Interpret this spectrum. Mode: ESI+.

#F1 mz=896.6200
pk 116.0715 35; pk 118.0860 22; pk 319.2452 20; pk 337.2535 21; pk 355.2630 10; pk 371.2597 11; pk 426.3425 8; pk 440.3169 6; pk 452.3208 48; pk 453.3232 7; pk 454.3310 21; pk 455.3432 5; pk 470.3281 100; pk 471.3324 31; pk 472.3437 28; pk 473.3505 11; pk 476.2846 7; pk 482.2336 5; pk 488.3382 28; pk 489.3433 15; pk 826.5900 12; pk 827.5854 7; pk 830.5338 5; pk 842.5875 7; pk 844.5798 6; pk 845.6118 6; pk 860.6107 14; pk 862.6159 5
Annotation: Fragments with one fitting formula: 118.0860 C5H12NO2+, 116.0715 C5H10NO2+. No confident formula. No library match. Observed at 6.7 min.

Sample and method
Mass spectrometer: maXis
Study design: Synthetic mixtures of conjugated bile acids were made by coupling bile acids with amino acids and analysed by LC-MS/MS to build reference spectra. These standards support reverse metabolomics searches of public data. There are no biological groups to compare.
Run details: material: synthetic conjugated bile acid mixture (bile acids CA, CDCA, DCA, HDCA, UDCA, muricholic acids with amino acids); run type: standard; method: maXis Q-ToF LC-MS/MS
Project: Synthetic Conjugated Bile Acid Mixtures qtof
Tags: bile acids, synthesis, standards
